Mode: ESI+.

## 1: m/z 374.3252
strong (>30%): 265.253 [C18H33O+] 339.288 [C21H39O3+] 357.298 [C21H41O4+]
medium (5-30%): 121.101 [C9H13+] 135.116 [C10H15+] 149.132 [C11H17+] 247.241 [C18H31+] 283.261 374.323 [C21H44NO4+ (precursor)]
weak (<5%): 69.072 81.071 137.130 165.164 369.272
Likely the lipid MG 18:1 (C21H40O4, [M+NH4]+). Confidence 0.90. Observed at 3.0 min.

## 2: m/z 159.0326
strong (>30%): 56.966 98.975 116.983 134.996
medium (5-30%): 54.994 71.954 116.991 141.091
Reads as inorganic or metal-containing ion. Confidence 0.80. Observed at 3.6 min.

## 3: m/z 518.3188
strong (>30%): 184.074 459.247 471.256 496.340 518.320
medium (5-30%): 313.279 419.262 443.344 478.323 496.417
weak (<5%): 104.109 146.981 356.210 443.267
Ion formula probably C24H50NNaO7P+. A better scan would help confirm this. Observed at 3.2 min.

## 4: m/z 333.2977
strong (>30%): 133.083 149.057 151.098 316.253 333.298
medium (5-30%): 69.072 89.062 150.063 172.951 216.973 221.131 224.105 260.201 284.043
Ion formula probably C19H41O4+. A better scan would help confirm this. Observed at 2.4 min.

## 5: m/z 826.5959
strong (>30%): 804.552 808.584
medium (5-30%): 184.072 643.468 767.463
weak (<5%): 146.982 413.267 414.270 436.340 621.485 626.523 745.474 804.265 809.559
Ion formula probably C46H85NO9P+. A better scan would help confirm this. Observed at 5.6 min.

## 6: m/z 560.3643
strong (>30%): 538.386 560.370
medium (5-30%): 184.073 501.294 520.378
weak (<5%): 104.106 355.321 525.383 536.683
Ion formula C27H56NNaO7P+; adduct and structure open. Much of the strong signal is not assigned to this ion. Observed at 3.0 min.

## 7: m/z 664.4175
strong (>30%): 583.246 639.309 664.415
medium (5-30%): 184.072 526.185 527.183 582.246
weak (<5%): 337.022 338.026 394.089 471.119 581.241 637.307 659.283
Ion formula probably C33H63NO10P+. A better scan would help confirm this. Much of the strong signal is not assigned to this ion. Observed at 2.7 min.

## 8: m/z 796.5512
strong (>30%): 796.548 [C44H79NO9P+ (precursor)]
medium (5-30%): 184.073 [C5H15NO4P+] 436.309 [C25H42NO5+] 773.551 773.642
weak (<5%): 394.297 [C23H40NO4+] 413.266 [C19H42O7P+] 454.322 496.361 794.001
C44H79NO9P+; most likely C44H78NO9P as [M+H]+. No structure assigned. Confidence 0.72. Observed at 4.6 min.

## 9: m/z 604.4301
strong (>30%): 604.431 [C32H63NO7P+ (precursor)]
medium (5-30%): 184.073 [C5H15NO4P+] 423.342 478.385 586.421 [C32H61NO6P+]
weak (<5%): 104.106 [C5H14NO+] 214.150 383.324 391.282 413.262 478.288 478.358 [C29H51O3P+•] 559.300 587.276
Ion formula probably C32H63NO7P+. Likely class: Glycerophospholipids. A better scan would help confirm this. Confidence 0.83. Observed at 3.7 min.

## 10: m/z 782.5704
strong (>30%): 608.464 [C32H67NO7P+] 782.567 [C44H81NO8P+ (precursor)]
medium (5-30%): 184.072 [C5H15NO4P+] 590.453 [C32H65NO6P+]
weak (<5%): 425.402 599.494 697.521 723.495
C44H81NO8P+; most likely C44H80NO8P as [M+H]+. No structure assigned. Likely class: Glycerophospholipids. Confidence 0.80. Observed at 5.2 min.

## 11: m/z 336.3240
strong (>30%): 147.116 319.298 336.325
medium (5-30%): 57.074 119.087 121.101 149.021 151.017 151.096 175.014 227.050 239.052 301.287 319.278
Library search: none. Tentative formulas, best first: C20H43NNaO+ 0.11. Precursor loses NH3 to 319.298, H2O + NH3 to 301.287. Low-mass fragments fit 121.101 C9H13+, 119.087 C9H11+. Observed at 2.7 min.

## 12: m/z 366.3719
strong (>30%): 340.357 [C22H46NO+] 366.373 [C24H48NO+ (precursor)]
medium (5-30%): 349.346 [C24H45O+]
weak (<5%): 69.071 83.086 121.101 128.109 135.118 149.131 240.229 254.247 268.261 282.281 331.338
Tentatively the lipid FA 24:1 amide (C24H47NO, [M+H]+). Confidence 0.59. Observed at 5.4 min.

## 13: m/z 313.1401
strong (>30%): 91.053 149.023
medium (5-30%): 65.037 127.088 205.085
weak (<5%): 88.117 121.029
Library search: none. Tentative formulas, best first: C14H21N2O6+ 0.49; C12H26O7P+ 0.10. Observed at 5.2 min.

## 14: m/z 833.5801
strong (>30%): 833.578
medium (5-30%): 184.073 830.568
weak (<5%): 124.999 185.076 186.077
Ion formula probably C47H82N2O8P+. Another ion of the same compound would help confirm this. Observed at 5.9 min.

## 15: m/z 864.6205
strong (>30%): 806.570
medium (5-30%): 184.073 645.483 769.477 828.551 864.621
Ion formula probably C46H88NO13+. What was isolated is the M+2 isotope of that ion. Observed at 6.0 min.

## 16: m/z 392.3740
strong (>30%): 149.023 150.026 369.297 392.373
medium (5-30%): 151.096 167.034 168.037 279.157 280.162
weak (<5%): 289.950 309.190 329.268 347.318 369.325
Ion formula probably C22H50NO4+. This spectrum alone may not be enough to confirm it. Observed at 2.8 min.

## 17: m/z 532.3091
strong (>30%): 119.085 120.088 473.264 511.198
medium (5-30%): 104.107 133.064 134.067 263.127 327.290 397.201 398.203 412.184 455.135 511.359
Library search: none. No confident formula. Low-mass fragments fit 119.085 C9H11+, 104.107 C5H14NO+. Observed at 2.2 min.

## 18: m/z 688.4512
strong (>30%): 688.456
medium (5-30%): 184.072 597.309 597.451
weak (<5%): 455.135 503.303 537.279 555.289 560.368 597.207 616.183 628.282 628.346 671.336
Ion formula probably C36H67NO9P+. Observed at 3.0 min.

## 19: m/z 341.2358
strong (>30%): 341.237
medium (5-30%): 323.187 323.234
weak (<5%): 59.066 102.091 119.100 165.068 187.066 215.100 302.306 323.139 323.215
Ion formula probably C21H35NaP+. May be an in-source fragment. Observed at 3.2 min.

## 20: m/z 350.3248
strong (>30%): 151.096 [C6H15O4+]
medium (5-30%): 89.060 133.086 333.300 [C19H41O4+] 350.328 [C19H44NO4+ (precursor)]
weak (<5%): 107.071 332.219 337.128 337.279
Likely 2-[2-(2-tridecoxyethoxy)ethoxy]ethanol, CCCCCCCCCCCCCOCCOCCOCCO or a close isomer (C19H40O4, [M+NH4]+). Likely class: Organooxygen compounds. Confidence 0.72. Observed at 2.2 min.
Ranked candidates for C19H40O4 [M+NH4]+: 2-[2-(2-tridecoxyethoxy)ethoxy]ethanol, CCCCCCCCCCCCCOCCOCCOCCO 0.72 | none of these 0.28

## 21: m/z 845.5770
strong (>30%): 845.579 [C48H82N2O8P+ (precursor)]
medium (5-30%): 219.174 [C15H23O+] 564.341 817.548 [C46H78N2O8P+]
weak (<5%): 184.072 217.158 [C15H21O+] 260.164 [C16H22NO2+] 346.176 508.282 [C27H43NO6P+] 632.333 [C34H51NO8P+] 688.396 [C38H59NO8P+] 744.458 [C42H67NO8P+] 782.509 [C46H73NO7P+] 786.472
Tentatively the lipid PC 40:9 (C48H78NO8P, [M+NH4]+). A better scan would help confirm this. Confidence 0.55. Observed at 5.3 min.

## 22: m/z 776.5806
strong (>30%): 184.073 [C5H15NO4P+] 776.579 [C42H83NO9P+ (precursor)]
medium (5-30%): 744.552 [C41H79NO8P+]
weak (<5%): 604.540 635.504 774.085
Ion formula probably C42H83NO9P+. Likely class: Glycerophospholipids. A better scan would help confirm this. Confidence 0.76. Observed at 6.0 min.

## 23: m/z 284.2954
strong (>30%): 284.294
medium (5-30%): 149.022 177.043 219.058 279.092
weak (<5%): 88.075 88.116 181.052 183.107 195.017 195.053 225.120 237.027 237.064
C18H38NO+; most likely C18H37NO as [M+H]+. No structure assigned. Observed at 3.5 min.

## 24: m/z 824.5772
strong (>30%): 824.576 [C46H83NO9P+ (precursor)]
medium (5-30%): 184.073 [C5H15NO4P+] 759.571 806.566 [C46H81NO8P+]
weak (<5%): 641.453 [C36H66O7P+] 641.504 [C41H70O3P+] 701.558 739.513 759.471 765.487
Ion formula probably C46H83NO9P+. Confidence 0.65. Observed at 5.4 min.

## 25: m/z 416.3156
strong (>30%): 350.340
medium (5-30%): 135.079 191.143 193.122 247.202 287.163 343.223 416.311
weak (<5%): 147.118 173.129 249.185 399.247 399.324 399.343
Ion formula probably C26H42NO3+. Much of the strong signal is not assigned to this ion. Observed at 4.4 min.

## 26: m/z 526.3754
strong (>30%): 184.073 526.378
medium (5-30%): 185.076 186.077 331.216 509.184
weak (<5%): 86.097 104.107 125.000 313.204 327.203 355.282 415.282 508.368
Ion formula probably C26H55NO7P+. What was isolated is the M+2 isotope of that ion. Observed at 2.2 min.

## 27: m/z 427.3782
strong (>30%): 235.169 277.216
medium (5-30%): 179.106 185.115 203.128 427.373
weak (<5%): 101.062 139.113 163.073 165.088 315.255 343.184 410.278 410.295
Ion formula C26H51O4+; adduct and structure open. A better scan would help confirm this. Much of the strong signal is not assigned to this ion. Observed at 5.6 min.

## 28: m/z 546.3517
strong (>30%): 487.280 [C23H45NaO7P+] 546.352 [C26H54NNaO7P+ (precursor)]
medium (5-30%): 146.982 [C2H5NaO4P+] 341.306 [C21H41O3+]
weak (<5%): 86.098 285.279 363.287 471.299 530.376 544.609
Likely the lipid LPC 18:0 (C26H54NO7P, [M+Na]+). Confidence 0.74. Observed at 2.2 min.

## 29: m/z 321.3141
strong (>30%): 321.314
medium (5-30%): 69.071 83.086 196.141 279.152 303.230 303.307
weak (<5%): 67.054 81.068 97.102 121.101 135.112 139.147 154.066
Ion formula C22H41O+; adduct and structure open. A better scan would help confirm this. Observed at 4.5 min.

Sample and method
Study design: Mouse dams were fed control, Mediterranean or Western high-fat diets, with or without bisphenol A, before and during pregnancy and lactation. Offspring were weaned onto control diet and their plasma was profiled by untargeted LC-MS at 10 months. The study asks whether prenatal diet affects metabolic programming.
Run type: pooled QC
Study: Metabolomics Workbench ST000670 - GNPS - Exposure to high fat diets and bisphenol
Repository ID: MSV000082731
